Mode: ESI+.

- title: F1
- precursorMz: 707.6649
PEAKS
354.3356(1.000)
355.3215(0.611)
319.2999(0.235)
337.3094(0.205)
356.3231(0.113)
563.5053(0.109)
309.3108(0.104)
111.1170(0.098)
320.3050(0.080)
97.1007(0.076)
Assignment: The ion at 354.3356 would be the monomer if this is a proton-bound dimer. By mass alone: 111.1170 C8H15+, 97.1007 C7H13+. Elutes at 12.6 min.

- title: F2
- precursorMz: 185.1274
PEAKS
185.1272(1.000) C9H17N2O2+ (precursor)
141.1019(0.237) C7H13N2O+ loss of C2H4O
123.0917(0.164) C7H11N2+ loss of C2H6O2
97.0756(0.163) C5H9N2+ loss of C4H8O2
167.1182(0.104) C9H15N2O+ loss of H2O
110.0830(0.102)
154.1084(0.089)
142.1053(0.085)
98.0791(0.075)
95.0708(0.055)
Assignment: Ion formula probably C9H17N2O2+. Elutes at 2.4 min.

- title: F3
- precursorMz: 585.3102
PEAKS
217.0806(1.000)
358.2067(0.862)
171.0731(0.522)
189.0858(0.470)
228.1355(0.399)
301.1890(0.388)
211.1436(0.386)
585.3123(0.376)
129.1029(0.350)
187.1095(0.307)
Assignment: No confident match or formula. Elutes at 8.4 min.

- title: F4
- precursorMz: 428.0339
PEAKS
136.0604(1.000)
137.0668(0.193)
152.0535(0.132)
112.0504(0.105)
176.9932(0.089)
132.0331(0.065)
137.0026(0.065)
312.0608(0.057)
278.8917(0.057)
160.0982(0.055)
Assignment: Ion formula probably C10H16N5O10P2+. Elutes at 18.3 min.

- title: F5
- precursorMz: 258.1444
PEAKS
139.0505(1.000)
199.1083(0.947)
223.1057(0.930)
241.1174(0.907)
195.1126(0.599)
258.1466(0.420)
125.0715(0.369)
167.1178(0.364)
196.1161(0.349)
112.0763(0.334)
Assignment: Neutral losses: NH3 to 241.1174, H2O + NH3 to 223.1057. Elutes at 1.7 min.

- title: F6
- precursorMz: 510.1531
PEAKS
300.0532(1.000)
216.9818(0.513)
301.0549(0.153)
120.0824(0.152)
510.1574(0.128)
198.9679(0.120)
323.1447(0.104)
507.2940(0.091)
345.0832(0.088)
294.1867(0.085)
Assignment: Formula candidates: C22H28N3O9S+ (88% of fragment height). Elutes at 10.5 min.

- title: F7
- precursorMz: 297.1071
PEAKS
136.0761(1.000) C8H10NO+
119.0481(0.410) C8H7O+
137.0750(0.130)
118.0626(0.097)
285.8936(0.067)
108.0804(0.060) C7H10N+
95.0616(0.051) C5H7N2+
125.9118(0.047)
178.9280(0.046)
187.0761(0.045) C12H11O2+
Assignment: Ion formula probably C13H17N2O6+. Elutes at 3.4 min.
Possible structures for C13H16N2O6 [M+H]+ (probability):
- Tyrosyl-Aspartate, NC(Cc1ccc(O)cc1)C(=O)NC(CC(=O)O)C(=O)O 0.36
- Aspartyltyrosine, NC(CC(=O)O)C(=O)NC(Cc1ccc(O)cc1)C(=O)O 0.04
- other 0.60

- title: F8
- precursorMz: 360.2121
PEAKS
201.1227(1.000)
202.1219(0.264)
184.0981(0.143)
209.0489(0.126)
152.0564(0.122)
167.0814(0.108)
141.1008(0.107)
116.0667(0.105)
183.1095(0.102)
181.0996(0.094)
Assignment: Unknown. Elutes at 9.1 min.

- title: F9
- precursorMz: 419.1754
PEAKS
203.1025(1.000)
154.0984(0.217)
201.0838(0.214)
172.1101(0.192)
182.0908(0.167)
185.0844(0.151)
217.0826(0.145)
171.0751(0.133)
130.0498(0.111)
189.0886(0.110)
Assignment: Formula candidates: C22H25F2N2O4+ (100% of fragment height); C20H27N4O4S+ (100% of fragment height). Top candidate: [M+H]+ of C22H24F2N2O4. If C22H25F2N2O4+: fragment formulas: 217.0826 C14H11F2+, 203.1025 C8H15N2O4+, 189.0886 C7H13N2O4+, 171.0751 C7H11N2O3+, 130.0498 C5H8NO3+. Elutes at 2.6 min.

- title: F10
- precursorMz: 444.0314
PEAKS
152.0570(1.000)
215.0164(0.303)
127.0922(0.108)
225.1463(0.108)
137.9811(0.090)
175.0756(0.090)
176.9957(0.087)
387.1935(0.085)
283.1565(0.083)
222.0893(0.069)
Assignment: [M+H]+ of C10H15N5O11P2, probably Guanosine diphosphate, Nc1nc(=O)c2ncn(C3OC(COP(=O)(O)OP(=O)(O)O)C(O)C3O)c2[nH]1. Elutes at 8.1 min.
Possible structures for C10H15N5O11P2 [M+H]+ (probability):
- Guanosine diphosphate, Nc1nc(=O)c2ncn(C3OC(COP(=O)(O)OP(=O)(O)O)C(O)C3O)c2[nH]1 0.86
- Nc1nc2c(ncn2C2OC(COP(=O)(O)O)C(OP(=O)(O)O)C2O)c(=O)[nH]1 0.04
- other 0.10

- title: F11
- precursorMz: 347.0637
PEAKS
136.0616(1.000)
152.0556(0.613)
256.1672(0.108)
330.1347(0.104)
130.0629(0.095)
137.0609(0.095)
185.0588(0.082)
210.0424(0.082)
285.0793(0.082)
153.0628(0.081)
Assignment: Formula candidates: C12H16N2O8P+ (90% of fragment height). Elutes at 18.4 min.

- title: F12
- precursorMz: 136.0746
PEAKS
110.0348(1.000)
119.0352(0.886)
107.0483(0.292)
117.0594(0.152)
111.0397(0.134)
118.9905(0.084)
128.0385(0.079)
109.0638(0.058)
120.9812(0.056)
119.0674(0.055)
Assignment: Ion formula probably C8H10NO+. May be an in-source fragment. Some main peaks are unassigned, so the spectrum may be mixed. Elutes at 3.7 min.

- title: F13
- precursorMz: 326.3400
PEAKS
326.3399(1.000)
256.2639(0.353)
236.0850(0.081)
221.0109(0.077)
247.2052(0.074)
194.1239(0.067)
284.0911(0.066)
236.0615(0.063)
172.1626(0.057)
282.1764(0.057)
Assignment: Formula candidates: C21H44NO+ (28% of fragment height). Elutes at 13.6 min.

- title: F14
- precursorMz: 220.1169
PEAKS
124.0751(1.000) C7H10NO+ loss of C2H8O4
184.0971(0.446) C9H14NO3+ loss of 2 H2O
142.0851(0.423) C7H12NO2+ loss of C2H6O3
98.0229(0.309) C4H4NO2+
202.1064(0.305) C9H16NO4+ loss of H2O
95.0477(0.201) C6H7O+
96.0814(0.151) C6H10N+
116.0335(0.140) C4H6NO3+ (piece *C(=O)NCCC(=O)O)
166.0825(0.130)
143.0885(0.080)
Assignment: [M+H]+ of C9H17NO5, probably pantothenic acid, CC(C)(CO)C(O)C(=O)NCCC(=O)O. Elutes at 8.5 min.
Possible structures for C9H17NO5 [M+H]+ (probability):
- pantothenic acid, CC(C)(CO)C(O)C(=O)NCCC(=O)O 0.90
- other 0.10

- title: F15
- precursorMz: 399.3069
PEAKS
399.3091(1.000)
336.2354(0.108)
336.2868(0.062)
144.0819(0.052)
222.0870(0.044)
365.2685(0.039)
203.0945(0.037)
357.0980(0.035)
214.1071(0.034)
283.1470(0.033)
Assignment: Unknown. Elutes at 12.3 min.

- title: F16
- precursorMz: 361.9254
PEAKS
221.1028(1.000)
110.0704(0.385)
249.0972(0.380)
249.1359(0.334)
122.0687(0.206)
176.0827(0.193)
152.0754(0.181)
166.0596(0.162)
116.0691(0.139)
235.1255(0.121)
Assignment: By mass alone: 116.0691 C5H10NO2+. Elutes at 8.2 min.

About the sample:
Species named by the depositors: Colostethus panamansis
Acquired on: maXis
Sample metadata: extract: ethyl acetate; setting: ventral skin; medium: R2A broth
Study: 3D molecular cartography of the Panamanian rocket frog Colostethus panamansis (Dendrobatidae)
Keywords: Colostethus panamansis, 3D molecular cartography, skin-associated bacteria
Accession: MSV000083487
